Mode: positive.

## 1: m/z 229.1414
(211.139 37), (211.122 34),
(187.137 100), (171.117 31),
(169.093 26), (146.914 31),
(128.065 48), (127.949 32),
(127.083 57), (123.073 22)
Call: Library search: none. No confident formula. Observed at 0.1 min.

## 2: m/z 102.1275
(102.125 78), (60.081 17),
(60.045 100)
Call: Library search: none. No confident formula. Precursor loses C3H6 to 60.081. By mass alone: 60.081 C3H10N+. Observed at 0.1 min.

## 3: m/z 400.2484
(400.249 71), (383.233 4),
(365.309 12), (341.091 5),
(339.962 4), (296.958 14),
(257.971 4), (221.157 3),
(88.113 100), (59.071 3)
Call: Tentative composition C22H35NNaO4+. This ion alone may not settle the call. Estimated probability 0.69. Observed at 0.1 min.
Peaks:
400.249: C22H35NNaO4+ (precursor)
88.113: C5H14N+

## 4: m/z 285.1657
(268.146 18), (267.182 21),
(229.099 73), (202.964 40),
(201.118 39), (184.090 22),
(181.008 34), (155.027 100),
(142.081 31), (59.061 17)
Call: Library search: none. No confident formula. By mass alone: 59.061 C2H7N2+. Observed at 0.4 min.

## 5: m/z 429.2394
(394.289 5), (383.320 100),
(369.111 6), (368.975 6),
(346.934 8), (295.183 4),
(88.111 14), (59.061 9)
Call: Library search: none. No confident formula. By mass alone: 88.111 C5H14N+, 59.061 C2H7N2+. Observed at 0.4 min.

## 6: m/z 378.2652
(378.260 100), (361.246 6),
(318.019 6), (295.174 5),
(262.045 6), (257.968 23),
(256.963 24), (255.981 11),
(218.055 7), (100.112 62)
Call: Ion C22H36NO4+, likely [M+H]+ of C22H35NO4; structure open. Observed at 0.9 min.

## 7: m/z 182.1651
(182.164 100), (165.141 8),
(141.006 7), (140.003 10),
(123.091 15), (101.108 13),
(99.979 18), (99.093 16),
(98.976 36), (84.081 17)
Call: Tentative composition C10H20N3+. The call may need more than this one scan. Observed at 1.0 min.

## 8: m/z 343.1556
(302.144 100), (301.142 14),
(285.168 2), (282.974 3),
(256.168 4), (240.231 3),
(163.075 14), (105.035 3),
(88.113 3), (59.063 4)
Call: Tentative composition C20H23O5+. Much of the strong signal is not assigned to this ion. Observed at 1.1 min.

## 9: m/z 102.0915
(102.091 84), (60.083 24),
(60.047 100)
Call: Tentative composition C5H12NO+. Observed at 1.5 min.

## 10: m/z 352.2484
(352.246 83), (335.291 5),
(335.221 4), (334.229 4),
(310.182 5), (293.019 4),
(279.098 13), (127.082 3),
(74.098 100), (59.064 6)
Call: Tentative composition C20H34NO4+. A better scan would help confirm this. Estimated probability 0.86. Observed at 1.5 min.
Peaks:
352.246: C20H34NO4+ (precursor)
74.098: C4H12N+

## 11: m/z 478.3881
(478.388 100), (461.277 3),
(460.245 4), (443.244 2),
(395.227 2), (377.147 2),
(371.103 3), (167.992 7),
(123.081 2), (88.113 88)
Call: Composition C29H52NO4+; not identified further. A better scan would help confirm this. Estimated probability 0.91. Observed at 2.2 min.
Peaks:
478.388: C29H52NO4+ (precursor)
88.113: C5H14N+

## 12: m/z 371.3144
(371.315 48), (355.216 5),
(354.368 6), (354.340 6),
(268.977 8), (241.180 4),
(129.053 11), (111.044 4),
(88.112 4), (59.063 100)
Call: Tentative composition C22H43O4+. A better scan would help confirm this. Observed at 2.3 min.

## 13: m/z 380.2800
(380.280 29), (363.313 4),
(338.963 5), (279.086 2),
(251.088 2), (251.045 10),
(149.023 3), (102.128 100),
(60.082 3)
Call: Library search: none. Ranked ion formulas (unconfirmed): C22H38NO4+, score 0.22. By mass alone: 102.128 C6H16N+. Observed at 2.3 min.

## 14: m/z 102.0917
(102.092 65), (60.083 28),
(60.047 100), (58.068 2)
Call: Tentative composition C5H12NO+. Observed at 2.4 min.

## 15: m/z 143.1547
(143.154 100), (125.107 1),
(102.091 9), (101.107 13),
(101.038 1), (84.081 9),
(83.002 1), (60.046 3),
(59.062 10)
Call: Ion C8H19N2+, likely [M+H]+ of C8H18N2; structure open. Observed at 2.4 min.

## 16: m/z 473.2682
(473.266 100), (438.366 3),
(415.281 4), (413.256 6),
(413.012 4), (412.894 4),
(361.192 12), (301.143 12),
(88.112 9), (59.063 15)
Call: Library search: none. No confident formula. By mass alone: 88.112 C5H14N+. Observed at 2.4 min.

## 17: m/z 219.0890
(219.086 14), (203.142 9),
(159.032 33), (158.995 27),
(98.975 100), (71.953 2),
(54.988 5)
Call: Likely metal adduct ion. Estimated probability 0.71. Observed at 2.5 min.

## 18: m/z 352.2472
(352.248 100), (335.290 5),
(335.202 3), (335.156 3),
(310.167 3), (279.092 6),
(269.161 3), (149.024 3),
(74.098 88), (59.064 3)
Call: Tentative composition C20H34NO4+. A better scan would help confirm this. Estimated probability 0.88. Observed at 2.6 min.
Peaks:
352.248: C20H34NO4+ (precursor)
74.098: C4H12N+

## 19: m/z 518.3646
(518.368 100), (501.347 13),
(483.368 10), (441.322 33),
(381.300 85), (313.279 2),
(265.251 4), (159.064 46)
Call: Tentatively 2,3-diacetyloxypropyl 12-acetyloxyoctadecanoate, CCCCCCC(CCCCCCCCCCC(=O)OCC(COC(C)=O)OC(C)=O)OC(C)=O or a related isomer (C27H48O8, [M+NH4]+). Estimated probability 0.52. Observed at 2.8 min.
Peaks:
518.368: C27H52NO8+ (precursor)
441.322: C25H45O6+
381.300: C23H41O4+
265.251: C18H33O+
159.064: C7H11O4+
Possible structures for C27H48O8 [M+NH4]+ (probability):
2,3-diacetyloxypropyl 12-acetyloxyoctadecanoate, CCCCCCC(CCCCCCCCCCC(=O)OCC(COC(C)=O)OC(C)=O)OC(C)=O (0.39)
1,3-diacetyloxypropan-2-yl 12-acetyloxyoctadecanoate, CCCCCCC(CCCCCCCCCCC(=O)OC(COC(C)=O)COC(C)=O)OC(C)=O (0.07)
2,3-diacetyloxypropyl 10-acetyloxyoctadecanoate, CCCCCCCCC(CCCCCCCCC(=O)OCC(COC(C)=O)OC(C)=O)OC(C)=O (0.04)
not listed (0.50)

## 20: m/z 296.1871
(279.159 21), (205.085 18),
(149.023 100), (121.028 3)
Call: Tentatively Dibutyl phthalate, CCCCOC(=O)c1ccccc1C(=O)OCCCC or a related isomer (C16H22O4, [M+NH4]+). Likely class: Benzene and substituted derivatives. Estimated probability 0.53. Observed at 3.2 min.
Peaks:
279.159: C16H23O4+
149.023: C8H5O3+
Possible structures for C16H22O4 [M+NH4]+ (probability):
Dibutyl phthalate, CCCCOC(=O)c1ccccc1C(=O)OCCCC (0.53)
Diisobutyl phthalate, CC(C)COC(=O)c1ccccc1C(=O)OCC(C)C (0.03)
not listed (0.44)

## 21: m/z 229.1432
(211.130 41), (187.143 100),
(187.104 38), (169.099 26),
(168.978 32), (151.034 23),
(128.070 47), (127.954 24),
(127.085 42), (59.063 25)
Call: Tentative composition C12H21O4+. The call may need more than this one scan. Observed at 3.2 min.

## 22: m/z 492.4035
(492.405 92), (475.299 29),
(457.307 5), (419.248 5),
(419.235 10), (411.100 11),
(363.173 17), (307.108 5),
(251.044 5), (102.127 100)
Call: Tentative composition C30H54NO4+. A better scan would help confirm this. Estimated probability 0.79. Observed at 3.2 min.

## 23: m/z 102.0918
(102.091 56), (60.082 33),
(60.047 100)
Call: Tentative composition C5H12NO+. Observed at 3.3 min.

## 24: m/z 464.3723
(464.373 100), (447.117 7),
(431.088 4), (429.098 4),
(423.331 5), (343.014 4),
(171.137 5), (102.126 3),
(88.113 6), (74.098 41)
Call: Tentative composition C28H50NO4+. Estimated probability 0.76. Observed at 3.3 min.
Peaks:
464.373: C28H50NO4+ (precursor)
171.137: C10H19O2+
102.126: C6H16N+
88.113: C5H14N+
74.098: C4H12N+

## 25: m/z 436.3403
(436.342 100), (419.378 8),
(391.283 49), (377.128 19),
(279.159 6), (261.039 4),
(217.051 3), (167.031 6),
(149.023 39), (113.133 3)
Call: Ion C26H46NO4+, likely [M+NH4]+ of C26H42O4; structure open. Likely class: Benzene and substituted derivatives. A better scan would help confirm this. Estimated probability 0.78. Observed at 3.4 min.
Peaks:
436.342: C26H46NO4+ (precursor)
391.283: C24H39O4+
279.159: C16H23O4+
149.023: C8H5O3+
113.133: C8H17+

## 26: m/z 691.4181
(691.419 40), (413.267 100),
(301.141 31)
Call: Tentative composition C40H60NaO8+. A better scan would help confirm this. Estimated probability 0.90. Observed at 3.4 min.

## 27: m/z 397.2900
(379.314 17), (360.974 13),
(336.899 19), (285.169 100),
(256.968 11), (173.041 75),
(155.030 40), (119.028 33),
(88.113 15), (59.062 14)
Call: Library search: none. No confident formula. By mass alone: 88.113 C5H14N+, 59.062 C2H7N2+. Observed at 3.6 min.

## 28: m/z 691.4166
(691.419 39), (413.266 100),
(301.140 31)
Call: Composition C40H60NaO8+; not identified further. A better scan would help confirm this. Estimated probability 0.90. Observed at 3.6 min.
Peaks:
691.419: C40H60NaO8+ (precursor)
301.140: C16H22NaO4+

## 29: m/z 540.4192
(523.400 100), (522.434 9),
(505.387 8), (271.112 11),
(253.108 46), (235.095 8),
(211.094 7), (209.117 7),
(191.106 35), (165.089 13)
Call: Tentative composition C31H58NO6+. Estimated probability 0.69. Observed at 3.7 min.
Peaks:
523.400: C31H55O6+
505.387: C31H53O5+
253.108: C13H17O5+
235.095: C13H15O4+
209.117: C12H17O3+
191.106: C12H15O2+
165.089: C10H13O2+

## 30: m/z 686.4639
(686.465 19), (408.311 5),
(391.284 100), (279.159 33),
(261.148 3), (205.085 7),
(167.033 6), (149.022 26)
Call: Tentative composition C40H64NO8+. This ion alone may not settle the call. Estimated probability 0.58. Observed at 3.8 min.
Peaks:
686.465: C40H64NO8+ (precursor)
408.311: C24H42NO4+
391.284: C24H39O4+
279.159: C16H23O4+
205.085: C12H13O3+
167.033: C8H7O4+
149.022: C8H5O3+

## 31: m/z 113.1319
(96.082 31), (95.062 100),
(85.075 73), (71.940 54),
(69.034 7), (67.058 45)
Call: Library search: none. No confident formula. Observed at 3.9 min.

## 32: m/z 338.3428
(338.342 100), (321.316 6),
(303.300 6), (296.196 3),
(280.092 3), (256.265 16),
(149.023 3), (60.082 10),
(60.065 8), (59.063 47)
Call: Tentative composition C22H44NO+. A better scan would help confirm this. Observed at 4.0 min.

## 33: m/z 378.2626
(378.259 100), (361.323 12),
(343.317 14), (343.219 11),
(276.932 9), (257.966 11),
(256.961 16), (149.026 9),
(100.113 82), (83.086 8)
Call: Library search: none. No confident formula. By mass alone: 100.113 C6H14N+, 83.086 C6H11+. Observed at 4.1 min.

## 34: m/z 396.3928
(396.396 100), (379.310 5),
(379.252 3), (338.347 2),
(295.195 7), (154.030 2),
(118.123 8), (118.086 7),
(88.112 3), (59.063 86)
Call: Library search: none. No confident formula. By mass alone: 118.123 C6H16NO+, 118.086 C5H12NO2+. Observed at 4.1 min.

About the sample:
Sample origin: Mus musculus
Strain: C57BL/6
Time: 24 weeks of age
Material: dorsal root ganglia
Treatment: high-fat diet
Project: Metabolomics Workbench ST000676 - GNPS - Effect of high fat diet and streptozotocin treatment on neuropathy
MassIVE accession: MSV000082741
